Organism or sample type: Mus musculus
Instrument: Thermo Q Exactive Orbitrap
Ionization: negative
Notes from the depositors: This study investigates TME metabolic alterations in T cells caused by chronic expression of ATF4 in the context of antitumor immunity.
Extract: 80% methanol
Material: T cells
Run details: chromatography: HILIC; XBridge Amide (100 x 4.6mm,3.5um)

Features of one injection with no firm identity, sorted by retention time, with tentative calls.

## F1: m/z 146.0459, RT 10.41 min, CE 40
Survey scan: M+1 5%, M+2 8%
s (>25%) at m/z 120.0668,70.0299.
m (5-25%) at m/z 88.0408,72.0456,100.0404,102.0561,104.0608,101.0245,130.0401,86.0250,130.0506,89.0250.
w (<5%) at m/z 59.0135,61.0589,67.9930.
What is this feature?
Composition C5H8NO4-; not identified further. Class: Carboxylic acids and derivatives. (p = 0.98).
Annotated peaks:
  102.0561: C4H8NO2-
  101.0245: C4H5O3-
  100.0404: C4H6NO2-
  89.0250: C3H5O3-
  88.0408: C3H6NO2-
  86.0250: C3H4NO2-
  72.0456: C3H6NO-
  70.0299: C3H4NO-
  59.0135: C2H3O2-

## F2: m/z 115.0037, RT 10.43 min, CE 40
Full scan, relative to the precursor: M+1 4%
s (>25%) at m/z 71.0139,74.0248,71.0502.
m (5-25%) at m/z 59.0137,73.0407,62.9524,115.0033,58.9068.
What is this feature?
[M-H]- of C4H4O4; best candidate, uncertain: Fumaric acid, O=C(O)C=CC(=O)O.

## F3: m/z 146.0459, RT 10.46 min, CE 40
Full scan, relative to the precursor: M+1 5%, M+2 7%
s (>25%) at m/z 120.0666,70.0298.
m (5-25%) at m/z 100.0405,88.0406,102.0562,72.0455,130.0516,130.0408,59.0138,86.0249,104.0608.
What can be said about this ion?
Composition C5H8NO4-; not identified further. Class: Carboxylic acids and derivatives. (p = 0.98).
Annotated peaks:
  102.0562: C4H8NO2-
  100.0405: C4H6NO2-
  88.0406: C3H6NO2-
  86.0249: C3H4NO2-
  72.0455: C3H6NO-
  70.0298: C3H4NO-
  59.0138: C2H3O2-

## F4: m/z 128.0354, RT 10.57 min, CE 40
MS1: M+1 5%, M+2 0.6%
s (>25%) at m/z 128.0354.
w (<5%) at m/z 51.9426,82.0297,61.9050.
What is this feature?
Best ion formula, uncertain: C5H6NO3-.

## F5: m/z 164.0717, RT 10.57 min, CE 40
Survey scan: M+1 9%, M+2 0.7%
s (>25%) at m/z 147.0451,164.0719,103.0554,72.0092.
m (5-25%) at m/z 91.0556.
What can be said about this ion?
Likely Phenylalanine, NC(Cc1ccccc1)C(=O)O (C9H11NO2, [M-H]-). Class: Carboxylic acids and derivatives. (p = 0.74).
Annotated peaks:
  164.0719: C9H10NO2- (precursor)
  147.0451: C9H7O2-
  103.0554: C8H7-
  91.0556: C7H7-
  72.0092: C2H2NO2-
Ranked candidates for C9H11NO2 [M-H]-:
  Phenylalanine, NC(Cc1ccccc1)C(=O)O 74%
  other 26%

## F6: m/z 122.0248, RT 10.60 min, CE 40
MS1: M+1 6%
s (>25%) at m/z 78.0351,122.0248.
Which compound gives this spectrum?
C6H4NO2-; most likely C6H5NO2 as [M-H]-. No structure assigned. This scan alone may not settle the call. (p = 0.92).
Annotated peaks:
  122.0248: C6H4NO2- (precursor)
  78.0351: C5H4N-
Ranked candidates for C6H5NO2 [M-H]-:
  nicotinic acid, O=C(O)c1cccnc1 32%
  Isonicotinic acid, O=C(O)c1ccncc1 9%
  other 59%

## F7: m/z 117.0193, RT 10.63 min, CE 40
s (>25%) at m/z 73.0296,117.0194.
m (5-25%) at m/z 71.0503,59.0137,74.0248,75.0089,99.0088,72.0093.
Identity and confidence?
Likely Succinic acid, O=C(O)CCC(=O)O (C4H6O4, [M-H]-). (p = 0.77) The spectrum may be mixed.
Annotated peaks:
  117.0194: C4H5O4- (precursor)
  99.0088: C4H3O3-
  75.0089: C2H3O3-
  73.0296: C3H5O2-
  59.0137: C2H3O2- acetate or sugar cross-ring ion
Ranked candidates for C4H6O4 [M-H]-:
  Succinic acid, O=C(O)CCC(=O)O 77%
  other 23%

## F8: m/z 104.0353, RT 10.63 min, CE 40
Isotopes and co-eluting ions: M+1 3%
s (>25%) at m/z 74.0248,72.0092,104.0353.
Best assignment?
Likely SERINE, NC(CO)C(=O)O (C3H7NO3, [M-H]-). Class: Carboxylic acids and derivatives. (p = 0.89).
Annotated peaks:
  104.0353: C3H6NO3- (precursor)
  74.0248: C2H4NO2- glycinate
  72.0092: C2H2NO2-
Ranked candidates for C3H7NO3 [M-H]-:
  SERINE, NC(CO)C(=O)O 89%
  other 11%

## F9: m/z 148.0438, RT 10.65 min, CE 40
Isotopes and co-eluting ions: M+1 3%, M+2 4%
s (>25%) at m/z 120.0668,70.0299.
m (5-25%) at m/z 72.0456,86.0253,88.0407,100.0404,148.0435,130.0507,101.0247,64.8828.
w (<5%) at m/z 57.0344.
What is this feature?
Composition C5H10NO2S-; not identified further. Class: Carboxylic acids and derivatives. (p = 0.94).
Annotated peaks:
  148.0435: C5H10NO2S- (precursor)
  100.0404: C4H6NO2-
  88.0407: C3H6NO2-
  86.0253: C3H4NO2-
  72.0456: C3H6NO-
  70.0299: C3H4NO-
  57.0344: C3H5O-

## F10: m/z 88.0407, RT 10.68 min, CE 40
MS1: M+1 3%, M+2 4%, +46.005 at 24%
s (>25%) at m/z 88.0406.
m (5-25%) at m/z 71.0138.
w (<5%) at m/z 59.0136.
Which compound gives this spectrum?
Tentatively Alanine, CC(N)C(=O)O or a related isomer (C3H7NO2, [M-H]-). Class: Carboxylic acids and derivatives. (p = 0.53).
Annotated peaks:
  88.0406: C3H6NO2- (precursor)
  71.0138: C3H3O2-
  59.0136: C2H3O2-
Ranked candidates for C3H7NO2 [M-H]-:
  Alanine, CC(N)C(=O)O 41%
  beta-Alanine, NCCC(=O)O 6%
  other 53%

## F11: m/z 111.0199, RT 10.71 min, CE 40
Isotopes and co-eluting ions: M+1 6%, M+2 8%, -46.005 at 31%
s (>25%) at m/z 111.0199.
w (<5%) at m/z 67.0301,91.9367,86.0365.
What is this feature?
Composition C4H3N2O2-; not identified further.

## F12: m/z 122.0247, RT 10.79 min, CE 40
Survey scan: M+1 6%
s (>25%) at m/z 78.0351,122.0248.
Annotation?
C6H4NO2-; most likely C6H5NO2 as [M-H]-. No structure assigned. This scan alone may not settle the call. (p = 0.90).
Annotated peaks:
  122.0248: C6H4NO2- (precursor)
  78.0351: C5H4N-
Ranked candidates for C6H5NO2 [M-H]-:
  nicotinic acid, O=C(O)c1cccnc1 32%
  Isonicotinic acid, O=C(O)c1ccncc1 3%
  other 65%

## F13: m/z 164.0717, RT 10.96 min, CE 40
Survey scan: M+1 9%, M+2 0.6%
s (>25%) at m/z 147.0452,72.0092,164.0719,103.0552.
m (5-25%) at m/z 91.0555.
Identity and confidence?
Likely Phenylalanine, NC(Cc1ccccc1)C(=O)O (C9H11NO2, [M-H]-). Class: Carboxylic acids and derivatives. (p = 0.74).
Annotated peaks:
  164.0719: C9H10NO2- (precursor)
  147.0452: C9H7O2-
  103.0552: C8H7-
  91.0555: C7H7-
  72.0092: C2H2NO2-
Ranked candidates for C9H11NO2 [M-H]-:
  Phenylalanine, NC(Cc1ccccc1)C(=O)O 74%
  other 26%

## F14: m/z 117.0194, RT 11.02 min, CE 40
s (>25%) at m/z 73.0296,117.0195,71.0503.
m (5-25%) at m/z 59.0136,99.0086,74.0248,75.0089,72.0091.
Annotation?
Likely Succinic acid, O=C(O)CCC(=O)O (C4H6O4, [M-H]-). (p = 0.77) The spectrum may be mixed.
Annotated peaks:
  117.0195: C4H5O4- (precursor)
  99.0086: C4H3O3-
  75.0089: C2H3O3-
  73.0296: C3H5O2-
  59.0136: C2H3O2- acetate or sugar cross-ring ion
Ranked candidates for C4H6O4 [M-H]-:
  Succinic acid, O=C(O)CCC(=O)O 77%
  other 23%

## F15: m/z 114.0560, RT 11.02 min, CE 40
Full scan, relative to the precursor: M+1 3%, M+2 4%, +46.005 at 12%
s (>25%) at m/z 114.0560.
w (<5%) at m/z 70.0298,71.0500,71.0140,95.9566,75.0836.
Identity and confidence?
C5H8NO2-; most likely C5H9NO2 as [M-H]-. No structure assigned. (p = 0.72).
Annotated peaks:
  114.0560: C5H8NO2- (precursor)
  71.0500: C4H7O-
  71.0140: C3H3O2-
  70.0298: C3H4NO-

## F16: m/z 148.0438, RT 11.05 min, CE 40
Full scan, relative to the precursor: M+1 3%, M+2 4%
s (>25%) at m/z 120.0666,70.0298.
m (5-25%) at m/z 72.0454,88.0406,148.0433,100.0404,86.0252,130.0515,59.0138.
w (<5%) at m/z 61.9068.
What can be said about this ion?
Composition C5H10NO2S-; not identified further. Class: Carboxylic acids and derivatives. (p = 0.94).
Annotated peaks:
  148.0433: C5H10NO2S- (precursor)
  100.0404: C4H6NO2-
  88.0406: C3H6NO2-
  86.0252: C3H4NO2-
  72.0454: C3H6NO-
  70.0298: C3H4NO-
  59.0138: C2H3O2-

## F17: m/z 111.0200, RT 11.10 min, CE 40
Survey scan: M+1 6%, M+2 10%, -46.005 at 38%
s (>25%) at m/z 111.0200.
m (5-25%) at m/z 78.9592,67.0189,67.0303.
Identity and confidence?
Composition C4H3N2O2-; not identified further.

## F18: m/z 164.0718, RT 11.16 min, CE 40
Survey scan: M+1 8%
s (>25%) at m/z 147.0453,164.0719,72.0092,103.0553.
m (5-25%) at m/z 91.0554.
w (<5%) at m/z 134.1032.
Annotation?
Likely Phenylalanine, NC(Cc1ccccc1)C(=O)O (C9H11NO2, [M-H]-). Class: Carboxylic acids and derivatives. (p = 0.74).
Annotated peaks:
  164.0719: C9H10NO2- (precursor)
  147.0453: C9H7O2-
  103.0553: C8H7-
  91.0554: C7H7-
  72.0092: C2H2NO2-
Ranked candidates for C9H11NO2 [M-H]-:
  Phenylalanine, NC(Cc1ccccc1)C(=O)O 74%
  other 26%

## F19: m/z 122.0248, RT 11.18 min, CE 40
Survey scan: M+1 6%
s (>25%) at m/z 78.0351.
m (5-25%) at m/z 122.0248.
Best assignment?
C6H4NO2-; most likely C6H5NO2 as [M-H]-. No structure assigned. This scan alone may not settle the call. (p = 0.92).
Annotated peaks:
  122.0248: C6H4NO2- (precursor)
  78.0351: C5H4N-
Ranked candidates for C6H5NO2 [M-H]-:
  nicotinic acid, O=C(O)c1cccnc1 32%
  Isonicotinic acid, O=C(O)c1ccncc1 9%
  other 59%
